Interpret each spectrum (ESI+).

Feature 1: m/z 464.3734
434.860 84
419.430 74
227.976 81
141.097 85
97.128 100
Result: Best ion formula, uncertain: C28H50NO4+. Much of the strong signal is not assigned to this ion. The spectrum may be mixed. Elutes at 1244 s. CE 23.

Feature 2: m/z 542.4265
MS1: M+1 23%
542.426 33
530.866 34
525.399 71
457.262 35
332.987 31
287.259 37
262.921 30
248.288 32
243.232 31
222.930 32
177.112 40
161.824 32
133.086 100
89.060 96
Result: Best ion formula, uncertain: C27H60NO9+. Confidence 0.51. Elutes at 1267 s. CE 23.
Peaks:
89.060: C4H9O2+
133.086: C6H13O3+
177.112: C8H17O4+
243.232: C15H31O2+
287.259: C17H35O3+
525.399: C27H57O9+
542.426: precursor
Ranked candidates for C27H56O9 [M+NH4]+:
CCCCCCCCCCCOCCOCCOCCOCCOCCOCCOCCOCCO 0.16
not listed 0.84

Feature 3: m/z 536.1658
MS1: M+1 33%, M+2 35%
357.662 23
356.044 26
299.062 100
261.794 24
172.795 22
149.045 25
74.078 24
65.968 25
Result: Reads as siloxane background ion. This scan alone may not settle the call. Confidence 0.93. Elutes at 1255 s. CE 23.

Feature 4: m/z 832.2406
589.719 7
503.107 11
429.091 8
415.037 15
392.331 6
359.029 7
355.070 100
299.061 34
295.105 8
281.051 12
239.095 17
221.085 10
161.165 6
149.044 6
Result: No annotation. Elutes at 1264 s. CE 23.

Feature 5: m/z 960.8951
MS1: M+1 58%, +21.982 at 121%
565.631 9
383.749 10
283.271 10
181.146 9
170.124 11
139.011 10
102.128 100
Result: Best ion formula, uncertain: C61H118NO6+. Confidence 0.82. Elutes at 1266 s. CE 23.

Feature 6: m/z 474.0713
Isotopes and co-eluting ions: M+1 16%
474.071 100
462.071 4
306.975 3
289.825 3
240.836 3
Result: Reads as inorganic or metal-containing ion. Confidence 0.65. Elutes at 1240 s. CE 23.

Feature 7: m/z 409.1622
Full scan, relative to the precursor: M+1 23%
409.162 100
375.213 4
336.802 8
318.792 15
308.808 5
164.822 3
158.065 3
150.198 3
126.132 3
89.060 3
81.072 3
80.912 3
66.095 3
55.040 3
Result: Best ion formula, uncertain: C22H26NaO6+. This ion alone may not settle the call. Elutes at 1260 s. CE 23.

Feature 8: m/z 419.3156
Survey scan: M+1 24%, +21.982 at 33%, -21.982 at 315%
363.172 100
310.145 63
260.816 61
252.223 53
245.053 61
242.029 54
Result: Ion formula C26H43O4+; adduct and structure open. This scan alone may not settle the call. Much of the strong signal is not assigned to this ion. Elutes at 1274 s. CE 23.

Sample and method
Source: Homo sapiens
MS platform: Thermo Orbitrap Exploris 240
Time: 24 hours post infection
Treatment: mock infection
Strain: HFF-hTERT fibroblasts
Material: cultured fibroblast cells
Sample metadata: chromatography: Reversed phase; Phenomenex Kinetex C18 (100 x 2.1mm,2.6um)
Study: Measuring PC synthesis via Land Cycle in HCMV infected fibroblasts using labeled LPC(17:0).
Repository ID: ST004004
